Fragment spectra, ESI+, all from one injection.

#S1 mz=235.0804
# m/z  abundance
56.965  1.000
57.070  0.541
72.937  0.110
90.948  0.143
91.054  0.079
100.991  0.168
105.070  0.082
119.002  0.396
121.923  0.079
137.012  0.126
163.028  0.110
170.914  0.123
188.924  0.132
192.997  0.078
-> Fragments with one fitting formula: 105.070 C8H9+, 91.054 C7H7+, 57.070 C4H9+. Collision energy 50.

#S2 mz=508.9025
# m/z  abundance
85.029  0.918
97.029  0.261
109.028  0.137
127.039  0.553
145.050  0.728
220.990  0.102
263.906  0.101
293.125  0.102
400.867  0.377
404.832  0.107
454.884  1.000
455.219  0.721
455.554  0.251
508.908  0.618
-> Fragments with one fitting formula: 145.050 C6H9O4+, 127.039 C6H7O3+, 109.028 C6H5O2+, 97.029 C5H5O2+, 85.029 C4H5O2+. Collision energy 10.

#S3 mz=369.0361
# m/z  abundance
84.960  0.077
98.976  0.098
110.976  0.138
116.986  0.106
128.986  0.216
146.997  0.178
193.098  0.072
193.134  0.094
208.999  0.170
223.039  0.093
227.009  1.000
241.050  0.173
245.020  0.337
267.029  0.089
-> Formula candidates: C9H15N4O8P2+ (score 0.24, explains 82%). Collision energy 40.

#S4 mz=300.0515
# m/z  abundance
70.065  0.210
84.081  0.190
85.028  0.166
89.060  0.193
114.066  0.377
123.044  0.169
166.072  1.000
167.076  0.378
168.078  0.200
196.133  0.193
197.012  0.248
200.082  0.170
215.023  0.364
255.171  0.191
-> Tentative composition C10H15NNaO6S+. This ion alone may not settle the call. Collision energy 40.

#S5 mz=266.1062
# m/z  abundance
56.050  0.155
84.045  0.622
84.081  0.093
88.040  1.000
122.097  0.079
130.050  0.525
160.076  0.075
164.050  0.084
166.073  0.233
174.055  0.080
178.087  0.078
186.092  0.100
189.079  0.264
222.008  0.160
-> Fragments with one fitting formula: 166.073 C6H8N5O+, 130.050 C5H8NO3+, 122.097 C8H12N+, 88.040 C3H6NO2+, 84.081 C5H10N+, 84.045 C4H6NO+, 56.050 C3H6N+. Formula candidates: C10H20NO5S+ (score 0.15, explains 68%). Collision energy 40.

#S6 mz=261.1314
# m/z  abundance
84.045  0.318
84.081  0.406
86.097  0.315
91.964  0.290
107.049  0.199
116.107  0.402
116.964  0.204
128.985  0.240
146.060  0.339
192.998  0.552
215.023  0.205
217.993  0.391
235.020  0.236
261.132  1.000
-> Fragments with one fitting formula: 116.107 C6H14NO+, 107.049 C7H7O+, 86.097 C5H12N+, 84.081 C5H10N+, 84.045 C4H6NO+. Collision energy 40.

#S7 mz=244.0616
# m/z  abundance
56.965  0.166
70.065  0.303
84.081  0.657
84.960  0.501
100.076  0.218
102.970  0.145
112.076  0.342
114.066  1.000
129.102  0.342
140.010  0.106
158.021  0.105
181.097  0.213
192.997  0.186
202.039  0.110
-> Tentative composition C8H15NNaO4S+. This scan alone may not settle the call. (p = 0.71). Collision energy 40.
Peak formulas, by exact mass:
- 70.065 C4H8N+
- 84.081 C5H10N+
- 100.076 C5H10NO+
- 112.076 C6H10NO+
Chance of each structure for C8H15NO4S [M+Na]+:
- N-Acetyl-S-(2-hydroxypropyl)-cysteine, CC(=O)NC(CSCC(C)O)C(=O)O 0.17
- N-Acetyl-S- (3-hydroxypropyl)-cysteine, CC(=O)NC(CSCCCO)C(=O)O 0.05
- none of these 0.78

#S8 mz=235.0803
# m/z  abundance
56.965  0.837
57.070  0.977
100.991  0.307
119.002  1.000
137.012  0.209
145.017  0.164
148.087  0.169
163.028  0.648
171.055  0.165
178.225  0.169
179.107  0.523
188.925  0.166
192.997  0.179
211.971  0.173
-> Fragments with one fitting formula: 57.070 C4H9+. Collision energy 40.

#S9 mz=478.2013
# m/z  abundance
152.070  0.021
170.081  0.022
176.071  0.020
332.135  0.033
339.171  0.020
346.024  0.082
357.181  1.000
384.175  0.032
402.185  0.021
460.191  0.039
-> Formula candidates: C23H32N3O6S+ (score 0.73, explains 83%). The first would be C23H31N3O6S as [M+H]+. Collision energy 30.

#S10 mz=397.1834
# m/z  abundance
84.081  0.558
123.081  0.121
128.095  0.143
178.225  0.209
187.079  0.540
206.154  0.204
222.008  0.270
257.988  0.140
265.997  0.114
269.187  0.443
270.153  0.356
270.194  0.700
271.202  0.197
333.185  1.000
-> Tentative composition C16H33N2O5S2+. (p = 0.75). Collision energy 30.
Peak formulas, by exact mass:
- 84.081 C5H10N+
- 123.081 C8H11O+
- 187.079 C9H15O2S+
- 206.154 C13H20NO+
- 269.187 C14H25N2O3+
- 270.153 C14H24NO2S+
- 271.202 C14H27N2O3+
- 333.185 C15H29N2O4S+ (loss of CH4OS)

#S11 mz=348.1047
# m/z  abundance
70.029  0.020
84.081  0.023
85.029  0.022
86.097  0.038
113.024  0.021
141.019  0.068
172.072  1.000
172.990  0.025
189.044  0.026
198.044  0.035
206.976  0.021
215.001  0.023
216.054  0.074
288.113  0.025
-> Tentative composition C12H18N3O9+. (p = 0.54). Collision energy 30.
Peak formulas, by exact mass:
- 141.019 C6H5O4+
- 172.072 C6H10N3O3+
Chance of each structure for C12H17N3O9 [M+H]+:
- Cc1ncc([N+](=O)[O-])n1CCOC1OC(C(=O)O)C(O)C(O)C1O 0.35
- none of these 0.65

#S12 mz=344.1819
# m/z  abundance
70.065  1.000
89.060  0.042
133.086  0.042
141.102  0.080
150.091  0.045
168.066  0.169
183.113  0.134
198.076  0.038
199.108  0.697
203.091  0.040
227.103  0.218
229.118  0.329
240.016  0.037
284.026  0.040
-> Likely Pro-Glu-Val, CC(C)C(NC(=O)C(CCC(=O)O)NC(=O)C1CCCN1)C(=O)O or a close isomer (C15H25N3O6, [M+H]+). (p = 0.74). Collision energy 30.
Peak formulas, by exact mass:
- 70.065 C4H8N+
- 89.060 C4H9O2+
- 133.086 C6H13O3+
- 141.102 C7H13N2O+
- 150.091 C9H12NO+
- 168.066 C8H10NO3+
- 183.113 C9H15N2O2+
- 199.108 C9H15N2O3+
- 203.091 C9H15O5+
- 227.103 C10H15N2O4+
- 229.118 C10H17N2O4+
Chance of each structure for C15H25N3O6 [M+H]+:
- Pro-Glu-Val, CC(C)C(NC(=O)C(CCC(=O)O)NC(=O)C1CCCN1)C(=O)O 0.74
- none of these 0.26

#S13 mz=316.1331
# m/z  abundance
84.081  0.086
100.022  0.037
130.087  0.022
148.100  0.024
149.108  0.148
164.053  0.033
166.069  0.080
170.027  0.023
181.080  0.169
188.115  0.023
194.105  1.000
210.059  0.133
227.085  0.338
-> Likely formula C13H21N3O4S ([M+H]+, ion C13H22N3O4S+). (p = 0.82). Collision energy 40.
Peak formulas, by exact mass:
- 84.081 C5H10N+
- 149.108 C9H13N2+
- 166.069 C9H12NS+
- 181.080 C9H13N2S+
- 194.105 C10H14N2O2+•
- 210.059 C10H12NO2S+
- 227.085 C10H15N2O2S+ (loss of C3H7NO2)

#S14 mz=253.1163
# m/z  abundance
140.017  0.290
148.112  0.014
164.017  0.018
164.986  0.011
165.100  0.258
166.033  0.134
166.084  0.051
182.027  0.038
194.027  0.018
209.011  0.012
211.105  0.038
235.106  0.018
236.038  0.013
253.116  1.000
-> The ion is C10H18N2NaO4+. Collision energy 20.

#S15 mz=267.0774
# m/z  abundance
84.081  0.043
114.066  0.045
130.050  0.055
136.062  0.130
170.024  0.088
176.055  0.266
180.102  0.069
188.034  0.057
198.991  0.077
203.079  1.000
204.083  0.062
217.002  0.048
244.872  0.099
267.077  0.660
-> Fragments with one fitting formula: 136.062 C5H6N5+, 130.050 C5H8NO3+. Collision energy 30.

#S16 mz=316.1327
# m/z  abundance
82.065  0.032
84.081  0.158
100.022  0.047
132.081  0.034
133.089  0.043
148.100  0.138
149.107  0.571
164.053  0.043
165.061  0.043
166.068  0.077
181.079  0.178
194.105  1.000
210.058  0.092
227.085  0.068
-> Likely formula C13H21N3O4S ([M+H]+, ion C13H22N3O4S+). (p = 0.84). Collision energy 50.
Peak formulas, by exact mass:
- 84.081 C5H10N+
- 100.022 C4H6NS+
- 148.100 C9H12N2+•
- 149.107 C9H13N2+
- 164.053 C9H10NS+
- 166.068 C9H12NS+
- 181.079 C9H13N2S+
- 194.105 C10H14N2O2+•
- 210.058 C10H12NO2S+
- 227.085 C10H15N2O2S+ (loss of C3H7NO2)

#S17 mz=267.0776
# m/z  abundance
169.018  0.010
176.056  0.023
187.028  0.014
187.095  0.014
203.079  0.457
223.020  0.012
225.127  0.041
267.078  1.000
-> Tentative composition C10H16N2NaO3S+. This scan alone may not settle the call. (p = 0.69). Collision energy 20.
Peak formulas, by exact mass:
- 203.079 C9H12N2NaO2+ (loss of CH4OS)
- 267.078 precursor
Chance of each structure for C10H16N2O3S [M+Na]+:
- Cyclo(L-Pro-OMet), C[S+]([O-])CCC1NC(=O)C2CCCN2C1=O 0.26
- none of these 0.74

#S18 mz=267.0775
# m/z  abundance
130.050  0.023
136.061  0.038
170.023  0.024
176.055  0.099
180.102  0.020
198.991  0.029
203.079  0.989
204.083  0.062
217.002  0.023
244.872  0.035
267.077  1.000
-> Tentative composition C10H16N2NaO3S+. (p = 0.70). Collision energy 25.
Peak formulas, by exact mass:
- 203.079 C9H12N2NaO2+ (loss of CH4OS)
- 267.077 precursor
Chance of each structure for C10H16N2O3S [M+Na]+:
- Cyclo(L-Pro-OMet), C[S+]([O-])CCC1NC(=O)C2CCCN2C1=O 0.41
- none of these 0.59

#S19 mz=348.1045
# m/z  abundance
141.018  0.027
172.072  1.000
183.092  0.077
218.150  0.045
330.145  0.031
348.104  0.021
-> Tentative composition C12H18N3O9+. (p = 0.54). Collision energy 25.
Peak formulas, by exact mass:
- 172.072 C6H10N3O3+
- 348.104 precursor
Chance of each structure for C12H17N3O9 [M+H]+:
- Cc1ncc([N+](=O)[O-])n1CCOC1OC(C(=O)O)C(O)C(O)C1O 0.35
- none of these 0.65

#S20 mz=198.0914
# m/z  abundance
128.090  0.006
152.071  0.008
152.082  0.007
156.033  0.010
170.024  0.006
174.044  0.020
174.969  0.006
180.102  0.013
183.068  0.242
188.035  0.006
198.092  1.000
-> Formula candidates: C13H12NO+ (score 0.74, explains 37%). The first would be C13H11NO as [M+H]+. Collision energy 20.

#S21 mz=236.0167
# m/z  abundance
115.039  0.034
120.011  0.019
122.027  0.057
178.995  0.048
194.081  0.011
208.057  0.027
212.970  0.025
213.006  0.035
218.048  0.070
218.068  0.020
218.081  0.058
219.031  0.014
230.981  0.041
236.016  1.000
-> No annotation. Collision energy 15.

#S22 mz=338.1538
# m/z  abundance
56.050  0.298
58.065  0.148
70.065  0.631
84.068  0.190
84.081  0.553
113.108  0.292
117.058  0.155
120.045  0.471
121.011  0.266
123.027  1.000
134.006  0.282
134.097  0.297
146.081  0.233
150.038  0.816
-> Tentative composition C16H24N3O3S+. (p = 0.56). Collision energy 60.
Peak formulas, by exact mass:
- 56.050 C3H6N+
- 58.065 C3H8N+
- 70.065 C4H8N+
- 84.081 C5H10N+
- 113.108 C6H13N2+
- 117.058 C8H7N+•
- 120.045 C7H6NO+
- 121.011 C7H5S+
- 123.027 C7H7S+
- 134.006 C7H4NS+
- 134.097 C9H12N+
- 146.081 C6H12NO3+
- 150.038 C8H8NS+

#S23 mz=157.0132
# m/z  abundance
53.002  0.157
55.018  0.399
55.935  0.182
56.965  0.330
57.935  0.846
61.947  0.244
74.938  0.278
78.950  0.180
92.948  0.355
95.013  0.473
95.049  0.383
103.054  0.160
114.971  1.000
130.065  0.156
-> Likely formula C6H4O5 ([M+H]+, ion C6H5O5+). Some main peaks are unassigned, so the spectrum may be mixed. Collision energy 80.

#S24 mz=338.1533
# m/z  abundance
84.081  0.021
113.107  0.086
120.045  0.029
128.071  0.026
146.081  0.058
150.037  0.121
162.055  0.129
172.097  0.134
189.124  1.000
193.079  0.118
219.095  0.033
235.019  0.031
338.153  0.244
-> Tentative composition C16H24N3O3S+. (p = 0.56). Collision energy 30.
Peak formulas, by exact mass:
- 113.107 C6H13N2+
- 146.081 C6H12NO3+
- 150.037 C8H8NS+
- 162.055 C9H8NO2+
- 172.097 C8H14NO3+
- 189.124 C8H17N2O3+
- 193.079 C10H13N2S+
- 338.153 precursor

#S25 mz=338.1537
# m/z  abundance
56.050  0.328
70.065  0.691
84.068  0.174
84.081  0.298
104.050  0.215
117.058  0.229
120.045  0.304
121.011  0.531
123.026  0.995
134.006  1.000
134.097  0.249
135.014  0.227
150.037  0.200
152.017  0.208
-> Tentative composition C16H24N3O3S+. (p = 0.56). Collision energy 80.
Peak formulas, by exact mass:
- 56.050 C3H6N+
- 70.065 C4H8N+
- 84.081 C5H10N+
- 104.050 C7H6N+
- 117.058 C8H7N+•
- 120.045 C7H6NO+
- 121.011 C7H5S+
- 123.026 C7H7S+
- 134.006 C7H4NS+
- 134.097 C9H12N+
- 135.014 C7H5NS+•
- 150.037 C8H8NS+
- 152.017 C7H6NOS+

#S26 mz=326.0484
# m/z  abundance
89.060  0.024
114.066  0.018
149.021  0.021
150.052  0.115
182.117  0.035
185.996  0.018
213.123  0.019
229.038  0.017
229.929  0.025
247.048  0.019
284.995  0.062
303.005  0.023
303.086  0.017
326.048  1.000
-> Fragments with one fitting formula: 89.060 C4H9O2+. Collision energy 20.

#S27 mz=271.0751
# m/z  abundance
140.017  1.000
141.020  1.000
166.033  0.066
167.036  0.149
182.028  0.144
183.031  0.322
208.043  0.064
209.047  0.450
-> Tentatively 3-(Cystein-S-yl)paracetamol, CC(=O)Nc1ccc(O)c(SCC(N)C(=O)O)c1 (C11H14N2O4S, [M+H]+). (p = 0.53). Collision energy 30.
Peak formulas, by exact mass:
- 140.017 C6H6NOS+
- 166.033 C8H8NOS+
- 182.028 C8H8NO2S+ (loss of C3H7NO2)
- 208.043 C10H10NO2S+ (loss of CH5NO2)
Chance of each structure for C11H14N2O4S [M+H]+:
- 3-(Cystein-S-yl)paracetamol, CC(=O)Nc1ccc(O)c(SCC(N)C(=O)O)c1 0.53
- CC(=O)Nc1ccc(O)cc1SCC(N)C(=O)O 0.04
- none of these 0.43

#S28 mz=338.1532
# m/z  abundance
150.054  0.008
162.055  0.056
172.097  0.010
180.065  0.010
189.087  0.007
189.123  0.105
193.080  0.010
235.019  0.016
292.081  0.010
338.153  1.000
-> Tentative composition C16H24N3O3S+. (p = 0.56). Collision energy 15.
Peak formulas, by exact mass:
- 162.055 C9H8NO2+
- 172.097 C8H14NO3+
- 180.065 C9H10NO3+
- 189.123 C8H17N2O3+
- 193.080 C10H13N2S+
- 338.153 precursor

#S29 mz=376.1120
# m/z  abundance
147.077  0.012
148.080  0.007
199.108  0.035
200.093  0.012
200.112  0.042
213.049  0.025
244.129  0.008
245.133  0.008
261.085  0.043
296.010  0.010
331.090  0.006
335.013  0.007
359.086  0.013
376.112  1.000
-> Losses from the precursor: NH3 to 359.086, CH3NO to 331.090. Fragments with one fitting formula: 147.077 C5H11N2O3+. Collision energy 15.

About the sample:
Species named by the depositors: Homo sapiens
Project: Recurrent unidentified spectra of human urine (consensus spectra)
